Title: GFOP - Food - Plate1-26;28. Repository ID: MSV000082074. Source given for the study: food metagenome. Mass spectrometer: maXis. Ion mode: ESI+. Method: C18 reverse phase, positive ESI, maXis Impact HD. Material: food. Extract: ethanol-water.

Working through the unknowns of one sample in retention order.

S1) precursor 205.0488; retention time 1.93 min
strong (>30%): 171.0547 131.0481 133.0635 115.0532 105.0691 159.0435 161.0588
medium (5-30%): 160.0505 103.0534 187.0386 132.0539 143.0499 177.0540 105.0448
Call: C11H9O4+; most likely C11H8O4 as [M+H]+. No structure assigned.
Peaks: 187.0386 C11H7O3+ (loss of H2O); 177.0540 C10H9O3+ (loss of CO); 161.0588 C10H9O2+ (loss of CO2); 159.0435 C10H7O2+ (loss of CH2O2); 133.0635 C9H9O+ (loss of C2O3); 131.0481 C9H7O+ (loss of C2H2O3); 115.0532 C9H7+ (loss of C2H2O4); 105.0691 C8H9+ (loss of C3O4); 103.0534 C8H7+
Possible structures for C11H8O4 [M+H]+ (probability): 0.11 3,5-dihydroxynaphthalene-1-carboxylic acid, O=C(O)c1cc(O)cc2c(O)cccc12; 0.89 something else

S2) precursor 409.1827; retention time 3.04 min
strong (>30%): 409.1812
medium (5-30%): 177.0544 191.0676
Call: Tentative composition C19H30NaO8+. A better scan would help confirm this.
Peaks: 409.1812 C19H30NaO8+ precursor; 177.0544 C10H9O3+

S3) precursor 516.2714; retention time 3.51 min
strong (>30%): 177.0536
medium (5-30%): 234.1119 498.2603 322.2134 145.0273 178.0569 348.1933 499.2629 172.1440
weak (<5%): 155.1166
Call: C27H38N3O7+; most likely C27H37N3O7 as [M+H]+. No structure assigned. Class: Phenols. A better scan would help confirm this.
Peaks: 498.2603 C27H36N3O6+ (loss of H2O); 348.1933 C23H26NO2+; 322.2134 C22H28NO+; 234.1119 C13H16NO3+; 177.0536 C10H9O3+; 172.1440 C8H18N3O+; 155.1166 C8H15N2O+; 145.0273 C9H5O2+
Possible structures for C27H37N3O7 [M+H]+ (probability): 0.07 COc1cc(C=CC(=O)NCCCNCCCCNC(=O)CC(O)c2ccc(O)c(OC)c2)ccc1O (in silico); 0.06 COc1cc(C=CC(=O)NCCCCNCCCNC(=O)CC(O)c2ccc(O)c(OC)c2)ccc1O (in silico); 0.87 something else

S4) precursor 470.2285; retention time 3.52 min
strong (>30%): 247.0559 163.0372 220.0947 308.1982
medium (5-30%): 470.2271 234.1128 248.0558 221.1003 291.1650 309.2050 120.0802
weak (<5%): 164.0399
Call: Likely Di-caffeoyl-spermidine, O=C(C=Cc1ccc(O)c(O)c1)NCCCCNCCCNC(=O)C=Cc1ccc(O)c(O)c1 (C25H31N3O6, [M+H]+). Class: Phenols.
Peaks: 470.2271 C25H32N3O6+ precursor; 308.1982 C21H26NO+; 220.0947 C12H14NO3+; 163.0372 C9H7O3+ caffeoyl acylium; 120.0802 C8H10N+
Possible structures for C25H31N3O6 [M+H]+ (probability): 0.73 Di-caffeoyl-spermidine, O=C(C=Cc1ccc(O)c(O)c1)NCCCCNCCCNC(=O)C=Cc1ccc(O)c(O)c1; 0.08 NCCCN(CCCCNC(=O)C=Cc1ccc(O)c(O)c1)C(=O)C=Cc1ccc(O)c(O)c1; 0.06 NCCCCN(CCCNC(=O)C=Cc1ccc(O)c(O)c1)C(=O)C=Cc1ccc(O)c(O)c1; 0.04 NCCCCNCCCN(C(=O)C=Cc1ccc(O)c(O)c1)C(=O)C=Cc1ccc(O)c(O)c1; 0.09 something else

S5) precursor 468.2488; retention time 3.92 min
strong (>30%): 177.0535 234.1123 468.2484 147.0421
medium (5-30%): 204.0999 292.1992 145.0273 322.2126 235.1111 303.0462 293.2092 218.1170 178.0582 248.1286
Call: [M+H]+ of C26H33N3O5; a weak lead is COc1cc(C=CC(=O)NCCCCN(CCCN)C(=O)C=Cc2ccc(O)cc2)ccc1O or something close to it. Class: Cinnamic acids and derivatives.
Peaks: 468.2484 C26H34N3O5+ precursor; 293.2092 C18H29O3+; 292.1992 C16H26N3O2+; 235.1111 C17H15O+; 234.1123 C13H16NO3+; 218.1170 C13H16NO2+; 204.0999 C12H14NO2+; 177.0535 C10H9O3+; 147.0421 C9H7O2+; 145.0273 C9H5O2+
Possible structures for C26H33N3O5 [M+H]+ (probability): 0.12 COc1cc(C=CC(=O)NCCCCN(CCCN)C(=O)C=Cc2ccc(O)cc2)ccc1O; 0.11 COc1cc(C=CC(=O)NCCCCNCCCNC(=O)C=Cc2ccc(O)cc2)ccc1O; 0.10 COc1cc(C=CC(=O)N(CCCCN)CCCNC(=O)C=Cc2ccc(O)cc2)ccc1O; 0.05 COc1cc(C=CC(=O)NCCCNCCCCNC(=O)C=Cc2ccc(O)cc2)ccc1O; 0.62 something else

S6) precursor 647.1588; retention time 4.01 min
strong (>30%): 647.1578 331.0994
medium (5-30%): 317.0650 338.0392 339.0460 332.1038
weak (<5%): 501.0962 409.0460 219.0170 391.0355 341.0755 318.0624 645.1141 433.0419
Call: C28H32NaO16+; most likely C28H32O16 as [M+Na]+. No structure assigned. Class: Flavonoids.
Peaks: 647.1578 C28H32NaO16+ precursor; 501.0962 C22H22NaO12+; 391.0355 C10H15O16+; 317.0650 C16H13O7+
Possible structures for C28H32O16 [M+Na]+ (probability): 0.06 Isorhamnetin 3-O-neohesperidoside, COc1cc(-c2oc3cc(O)cc(O)c3c(=O)c2OC2OC(CO)C(O)C(O)C2OC2OC(C)C(O)C(O)C2O)ccc1O; 0.04 7-O-Methylrutin, COc1cc(O)c2c(=O)c(OC3OC(COC4OC(C)C(O)C(O)C4O)C(O)C(O)C3O)c(-c3ccc(O)c(O)c3)oc2c1; 0.90 something else

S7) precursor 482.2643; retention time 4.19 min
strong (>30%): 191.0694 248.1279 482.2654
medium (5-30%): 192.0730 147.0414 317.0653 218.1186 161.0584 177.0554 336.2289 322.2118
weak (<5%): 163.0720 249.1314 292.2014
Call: Tentative composition C27H36N3O5+.
Peaks: 482.2654 C27H36N3O5+ precursor; 336.2289 C23H30NO+; 248.1279 C14H18NO3+; 191.0694 C11H11O3+; 161.0584 C10H9O2+

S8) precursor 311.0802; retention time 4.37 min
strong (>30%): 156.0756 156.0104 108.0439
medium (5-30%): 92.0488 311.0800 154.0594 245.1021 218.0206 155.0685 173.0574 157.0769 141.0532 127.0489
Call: Likely Sulfadimethoxine, COc1cc(NS(=O)(=O)c2ccc(N)cc2)nc(OC)n1 (C12H14N4O4S, [M+H]+). Class: Benzene and substituted derivatives.
Peaks: 311.0800 C12H15N4O4S+ precursor; 245.1021 C12H13N4O2+ (loss of H2O2S); 218.0206 C6H8N3O4S+ (loss of C6H7N); 156.0756 C6H10N3O2+; 156.0104 C6H6NO2S+; 155.0685 C8H11O3+; 154.0594 C6H8N3O2+; 141.0532 C7H9O3+; 127.0489 C5H7N2O2+; 108.0439 C6H6NO+; 92.0488 C6H6N+
Possible structures for C12H14N4O4S [M+H]+ (probability): 0.79 Sulfadimethoxine, COc1cc(NS(=O)(=O)c2ccc(N)cc2)nc(OC)n1; 0.09 sulphamoprine, COc1cc(OC)nc(NS(=O)(=O)c2ccc(N)cc2)n1; 0.05 Sulfadoxine, COc1ncnc(NS(=O)(=O)c2ccc(N)cc2)c1OC; 0.07 something else

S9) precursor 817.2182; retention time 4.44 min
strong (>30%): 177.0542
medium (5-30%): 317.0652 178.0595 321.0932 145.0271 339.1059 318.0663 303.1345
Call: [M+H]+ of C38H40O20; a weak lead is COc1cc(C=CC(=O)OCC2OC(OC3C(Oc4c(-c5ccc(O)c(OC)c5)oc5cc(O)cc(O)c5c4=O)OC(CO)C(O)C3O)C(O)C(O)C2O)ccc1O or something close to it. Class: Flavonoids.
Peaks: 339.1059 C16H19O8+; 321.0932 C16H17O7+; 317.0652 C16H13O7+; 303.1345 C21H19O2+; 177.0542 C10H9O3+; 145.0271 C9H5O2+
Possible structures for C38H40O20 [M+H]+ (probability): 0.17 COc1cc(C=CC(=O)OCC2OC(OC3C(Oc4c(-c5ccc(O)c(OC)c5)oc5cc(O)cc(O)c5c4=O)OC(CO)C(O)C3O)C(O)C(O)C2O)ccc1O; 0.03 COc1cc(C=CC(=O)OCC2OC(Oc3c(-c4ccc(O)c(OC)c4)oc4cc(O)cc(O)c4c3=O)C(OC3OC(CO)C(O)C(O)C3O)C(O)C2O)ccc1O (in silico); 0.03 COc1cc(C=CC(=O)OCC2OC(Oc3c(-c4ccc(O)c(OC)c4)oc4cc(OC5OC(CO)C(O)C(O)C5O)cc(O)c4c3=O)C(O)C(O)C2O)ccc1O (in silico); 0.77 something else

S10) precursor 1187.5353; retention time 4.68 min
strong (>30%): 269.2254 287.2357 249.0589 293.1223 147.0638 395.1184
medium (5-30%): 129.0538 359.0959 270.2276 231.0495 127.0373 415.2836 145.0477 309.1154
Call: Tentative composition C55H88NaO26+. This ion alone may not settle the call.
Peaks: 415.2836 C26H39O4+; 395.1184 C15H23O12+; 359.0959 C15H19O10+; 293.1223 C12H21O8+; 287.2357 C20H31O+; 269.2254 C20H29+; 249.0589 C9H13O8+; 231.0495 C9H11O7+; 147.0638 C6H11O4+; 145.0477 C6H9O4+; 129.0538 C6H9O3+; 127.0373 C6H7O3+

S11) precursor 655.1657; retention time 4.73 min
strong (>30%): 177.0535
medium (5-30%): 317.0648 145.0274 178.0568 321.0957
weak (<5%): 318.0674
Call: [M+H]+ of C32H30O15; a weak lead is isorhamnetin 3-O-(6"-O-feruloyl)-glucoside, COc1cc(C=CC(=O)OCC2OC(Oc3c(-c4ccc(O)c(OC)c4)oc4cc(O)cc(O)c4c3=O)C(O)C(O)C2O)ccc1O or something close to it. Class: Flavonoids.
Peaks: 321.0957 C16H17O7+; 317.0648 C16H13O7+; 177.0535 C10H9O3+; 145.0274 C9H5O2+
Possible structures for C32H30O15 [M+H]+ (probability): 0.39 isorhamnetin 3-O-(6"-O-feruloyl)-glucoside, COc1cc(C=CC(=O)OCC2OC(Oc3c(-c4ccc(O)c(OC)c4)oc4cc(O)cc(O)c4c3=O)C(O)C(O)C2O)ccc1O; 0.04 COc1cc(O)c2c(=O)c(OC3OC(COC(=O)C=Cc4ccc(O)c(OC)c4)C(O)C(O)C3O)c(-c3ccc(O)c(O)c3)oc2c1 (in silico); 0.57 something else

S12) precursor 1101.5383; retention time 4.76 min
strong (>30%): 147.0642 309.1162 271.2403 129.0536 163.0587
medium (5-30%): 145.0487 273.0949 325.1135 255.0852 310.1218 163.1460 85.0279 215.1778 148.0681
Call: [M+H]+ of C50H84O26; a weak lead is C=CC(C)(CCC=C(C)CCC=C(C)CCC=C(C)COC1OC(COC2OC(C)C(O)C(O)C2O)C(O)C(O)C1OC1OC(CO)C(O)C(O)C1O)OC1OC(CO)C(OC2OC(CO)C(O)C(O)C2O)C(O)C1O or something close to it. Class: Prenol lipids.
Peaks: 325.1135 C12H21O10+; 309.1162 C12H21O9+; 273.0949 C12H17O7+; 271.2403 C20H31+; 255.0852 C12H15O6+; 215.1778 C16H23+; 163.1460 C12H19+; 163.0587 C6H11O5+; 147.0642 C6H11O4+; 145.0487 C6H9O4+; 129.0536 C6H9O3+; 85.0279 C4H5O2+
Possible structures for C50H84O26 [M+H]+ (probability): 0.20 C=CC(C)(CCC=C(C)CCC=C(C)CCC=C(C)COC1OC(COC2OC(C)C(O)C(O)C2O)C(O)C(O)C1OC1OC(CO)C(O)C(O)C1O)OC1OC(CO)C(O)C(O)C1OC1OC(CO)C(O)C(O)C1O; 0.17 Capsianoside III, C=CC(C)(CCC=C(C)CCC=C(C)CCC=C(C)COC1OC(CO)C(O)C(O)C1OC1OC(COC2OC(C)C(O)C(O)C2O)C(O)C(O)C1O)OC1OC(CO)C(O)C(O)C1OC1OC(CO)C(O)C(O)C1O; 0.05 C=CC(C)(CCC=C(C)CCC=C(C)CCC=C(C)COC1OC(COC2OC(C)C(O)C(O)C2O)C(O)C(O)C1OC1OC(CO)C(O)C(O)C1O)OC1OC(CO)C(OC2OC(CO)C(O)C(O)C2O)C(O)C1O; 0.04 C=CC(C)(CCC=C(C)CCC=C(C)C(O)CC=C(C)COC1OC(COC2OC(C)C(O)C(O)C2O)C(OC2OC(C)C(O)C(O)C2O)C(O)C1O)OC1OC(CO)C(O)C(O)C1OC1OC(CO)C(O)C(O)C1O; 0.54 something else

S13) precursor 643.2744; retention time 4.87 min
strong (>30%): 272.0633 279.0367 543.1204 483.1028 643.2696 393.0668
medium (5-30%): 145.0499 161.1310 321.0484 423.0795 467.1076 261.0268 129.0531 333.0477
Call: C35H39N4O8+; most likely C35H38N4O8 as [M+H]+. No structure assigned. Class: Tetrapyrroles and derivatives. A better scan would help confirm this.
Peaks: 643.2696 C35H39N4O8+ precursor; 483.1028 C28H19O8+; 467.1076 C28H19O7+; 423.0795 C21H15N2O8+; 393.0668 C20H13N2O7+; 321.0484 C17H9N2O5+; 272.0633 C13H10N3O4+; 161.1310 C12H17+; 129.0531 C6H9O3+
Possible structures for C35H38N4O8 [M+H]+ (probability): 0.17 Ep-PxB-6, C=CC1=C(C)C(=Cc2[nH]c(C3c4[nH]c(Cc5[nH]c(C=O)c(C)c5CCO)c(C)c4C(=O)C3C(=O)OC)c(CCC(=O)O)c2C)NC1=O; 0.83 something else

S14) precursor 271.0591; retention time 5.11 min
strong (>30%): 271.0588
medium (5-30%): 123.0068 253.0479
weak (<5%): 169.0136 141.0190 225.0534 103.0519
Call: Ion formula C15H11O5+; adduct and structure open. Class: Flavonoids. A better scan would help confirm this.
Peaks: 271.0588 C15H11O5+ precursor; 253.0479 C15H9O4+ (loss of H2O); 225.0534 C14H9O3+ (loss of CH2O2)

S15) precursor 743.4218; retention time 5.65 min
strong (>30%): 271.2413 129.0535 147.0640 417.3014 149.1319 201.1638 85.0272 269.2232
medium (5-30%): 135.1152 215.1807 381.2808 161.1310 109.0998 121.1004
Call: C38H63O14+; most likely C38H62O14 as [M+H]+. No structure assigned.
Peaks: 381.2808 C19H41O7+; 271.2413 C20H31+; 269.2232 C20H29+; 201.1638 C15H21+; 161.1310 C12H17+; 149.1319 C11H17+; 147.0640 C6H11O4+; 135.1152 C10H15+; 129.0535 C6H9O3+; 121.1004 C9H13+; 109.0998 C8H13+; 85.0272 C4H5O2+

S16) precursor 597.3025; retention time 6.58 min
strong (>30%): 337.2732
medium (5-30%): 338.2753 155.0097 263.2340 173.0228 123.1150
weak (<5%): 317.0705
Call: Tentatively the lipid LPI 18:2 (C27H49O12P, [M+H]+).
Peaks: 337.2732 C21H37O3+; 263.2340 C18H31O+; 155.0097 C3H8O5P+; 123.1150 C9H15+

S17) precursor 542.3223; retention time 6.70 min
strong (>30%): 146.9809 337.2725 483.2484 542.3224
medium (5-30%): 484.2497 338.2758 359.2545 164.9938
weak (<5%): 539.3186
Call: C26H50NNaO7P+; most likely C26H50NO7P as [M+Na]+. No structure assigned. Class: Glycerophospholipids.
Peaks: 542.3224 C26H50NNaO7P+ precursor; 483.2484 C23H41NaO7P+ (loss of C3H9N); 337.2725 C21H37O3+; 146.9809 C2H5NaO4P+

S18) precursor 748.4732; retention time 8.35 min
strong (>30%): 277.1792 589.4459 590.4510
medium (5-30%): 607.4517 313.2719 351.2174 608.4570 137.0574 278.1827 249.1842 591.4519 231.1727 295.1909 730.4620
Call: Tentative composition C38H71NO11P+.
Peaks: 730.4620 C38H69NO10P+ (loss of H2O); 608.4570 C32H67NO7P+; 607.4517 C36H63O7+; 589.4459 C36H61O6+; 313.2719 C19H37O3+; 277.1792 C17H25O3+; 249.1842 C16H25O2+; 231.1727 C16H23O+; 137.0574 C8H9O2+

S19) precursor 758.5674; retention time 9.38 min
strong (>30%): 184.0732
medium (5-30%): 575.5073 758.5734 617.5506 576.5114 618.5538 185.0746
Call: Tentative composition C42H81NO8P+. Class: Glycerophospholipids.
Peaks: 618.5538 C36H77NO4P+; 617.5506 C40H73O4+

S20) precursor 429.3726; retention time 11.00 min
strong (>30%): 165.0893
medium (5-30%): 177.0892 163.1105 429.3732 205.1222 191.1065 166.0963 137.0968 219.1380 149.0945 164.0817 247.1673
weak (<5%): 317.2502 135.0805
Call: C29H49O2+; most likely C29H48O2 as [M+H]+. No structure assigned. Class: Prenol lipids.
Peaks: 429.3732 C29H49O2+ precursor; 247.1673 C16H23O2+; 219.1380 C14H19O2+; 205.1222 C13H17O2+; 191.1065 C12H15O2+; 177.0892 C11H13O2+; 165.0893 C10H13O2+; 163.1105 C11H15O+; 149.0945 C10H13O+; 135.0805 C9H11O+
Possible structures for C29H48O2 [M+H]+ (probability): 0.30 C=C(C)CCCC(C)CCCC(C)CCCC1(C)CCc2c(C)c(O)c(C)c(C)c2O1; 0.03 C=C(C)C(CCC(C)CCCC(C)C)CCC1(C)CCc2c(C)c(O)c(C)c(C)c2O1; 0.67 something else

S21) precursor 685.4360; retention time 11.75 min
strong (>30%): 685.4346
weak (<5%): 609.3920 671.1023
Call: Tentative composition C42H63NaO4P+. This ion alone may not settle the call.

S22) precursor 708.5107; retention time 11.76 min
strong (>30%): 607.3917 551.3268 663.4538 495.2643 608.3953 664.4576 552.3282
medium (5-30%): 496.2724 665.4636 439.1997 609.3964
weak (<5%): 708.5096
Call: Precursor loses C2H7N to 663.4538. Formula candidates: C37H75NO9P+ (score 0.10, explains 94%). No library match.

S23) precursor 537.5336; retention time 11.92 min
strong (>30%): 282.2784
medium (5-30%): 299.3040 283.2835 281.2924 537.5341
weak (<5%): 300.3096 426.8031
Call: [M+H]+ of C34H68N2O2; a weak lead is N-[2-(hexadecanoylamino)ethyl]hexadecanamide, CCCCCCCCCCCCCCCC(=O)NCCNC(=O)CCCCCCCCCCCCCCC or something close to it. Class: Fatty Acyls.
Peaks: 537.5341 C34H69N2O2+ precursor; 299.3040 C18H39N2O+; 282.2784 C18H36NO+; 281.2924 C18H37N2+
Possible structures for C34H68N2O2 [M+H]+ (probability): 0.68 N-[2-(hexadecanoylamino)ethyl]hexadecanamide, CCCCCCCCCCCCCCCC(=O)NCCNC(=O)CCCCCCCCCCCCCCC; 0.32 something else

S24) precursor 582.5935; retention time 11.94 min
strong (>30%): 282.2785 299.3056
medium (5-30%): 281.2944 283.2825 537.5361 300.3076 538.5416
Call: [M+NH4]+ of C36H72N2O2; probably N-[2-(hexadecanoylamino)ethyl]octadecanamide, CCCCCCCCCCCCCCCCCC(=O)NCCNC(=O)CCCCCCCCCCCCCCC or a near isomer.
Peaks: 537.5361 C34H69N2O2+ (loss of C2H7N); 299.3056 C18H39N2O+; 282.2785 C18H36NO+; 281.2944 C18H37N2+
Possible structures for C36H72N2O2 [M+NH4]+ (probability): 0.71 N-[2-(hexadecanoylamino)ethyl]octadecanamide, CCCCCCCCCCCCCCCCCC(=O)NCCNC(=O)CCCCCCCCCCCCCCC; 0.29 something else

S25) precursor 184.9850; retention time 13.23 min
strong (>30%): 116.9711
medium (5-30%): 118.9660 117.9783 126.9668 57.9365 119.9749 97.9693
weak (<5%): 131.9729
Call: Likely inorganic or metal-containing ion.

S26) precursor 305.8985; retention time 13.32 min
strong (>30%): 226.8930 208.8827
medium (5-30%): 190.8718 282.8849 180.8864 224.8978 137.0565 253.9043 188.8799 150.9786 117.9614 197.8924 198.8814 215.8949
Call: Likely inorganic or metal-containing ion.

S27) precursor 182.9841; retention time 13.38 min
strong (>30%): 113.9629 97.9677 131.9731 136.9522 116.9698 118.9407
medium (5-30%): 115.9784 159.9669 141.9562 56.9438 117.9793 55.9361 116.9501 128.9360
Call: Likely inorganic or metal-containing ion.
